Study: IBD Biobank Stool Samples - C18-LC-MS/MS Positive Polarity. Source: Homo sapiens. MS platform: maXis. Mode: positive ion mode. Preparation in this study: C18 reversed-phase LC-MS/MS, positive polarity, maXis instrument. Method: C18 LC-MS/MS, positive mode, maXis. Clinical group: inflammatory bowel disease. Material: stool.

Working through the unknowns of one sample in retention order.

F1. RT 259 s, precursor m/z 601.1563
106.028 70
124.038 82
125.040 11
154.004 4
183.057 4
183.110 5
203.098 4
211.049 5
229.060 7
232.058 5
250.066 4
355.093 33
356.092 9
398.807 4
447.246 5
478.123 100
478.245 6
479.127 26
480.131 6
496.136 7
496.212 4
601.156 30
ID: [M+H]+ of C30H24N4O10; probably Nicofuranose, O=C(OCC1OC(O)(COC(=O)c2cccnc2)C(OC(=O)c2cccnc2)C1OC(=O)c1cccnc1)c1cccnc1 or a near isomer.
Peak assignments: m/z 601.156 C30H25N4O10+ precursor | m/z 478.123 C24H20N3O8+ | m/z 356.092 C22H14NO4+ | m/z 355.093 C18H15N2O6+ | m/z 229.060 C12H9N2O3+ | m/z 211.049 C12H7N2O2+ | m/z 124.038 C6H6NO2+ | m/z 106.028 C6H4NO+
Ranked candidates for C30H24N4O10 [M+H]+: Nicofuranose, O=C(OCC1OC(O)(COC(=O)c2cccnc2)C(OC(=O)c2cccnc2)C1OC(=O)c1cccnc1)c1cccnc1 0.36 | O=C(OC1C(O)C(O)C(OC(=O)c2cccnc2)C(OC(=O)c2cccnc2)C1OC(=O)c1cccnc1)c1cccnc1 0.08 | O=C(OCC1OC(OC(=O)c2cccnc2)C(OC(=O)c2cccnc2)C(OC(=O)c2cccnc2)C1O)c1cccnc1 (in silico) 0.03 | O=C(OCC1OC(OC(=O)c2cccnc2)C(O)C(OC(=O)c2cccnc2)C1OC(=O)c1cccnc1)c1cccnc1 (in silico) 0.03 | not listed 0.50

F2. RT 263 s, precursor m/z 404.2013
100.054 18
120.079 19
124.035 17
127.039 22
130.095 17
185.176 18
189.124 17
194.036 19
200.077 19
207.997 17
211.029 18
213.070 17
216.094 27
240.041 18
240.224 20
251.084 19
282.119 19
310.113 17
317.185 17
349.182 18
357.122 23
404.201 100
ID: Reads as calcium adduct ion (CaC17H36N2O4S+).

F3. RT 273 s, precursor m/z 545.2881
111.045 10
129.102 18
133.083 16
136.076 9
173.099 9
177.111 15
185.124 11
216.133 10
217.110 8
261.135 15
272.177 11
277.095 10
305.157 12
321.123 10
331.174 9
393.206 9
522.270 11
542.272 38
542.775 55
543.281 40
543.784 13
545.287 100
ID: Fragments with one fitting formula: 136.076 C8H10NO+, 129.102 C6H13N2O+. Possible markers: 136.076 (tyrosine immonium).
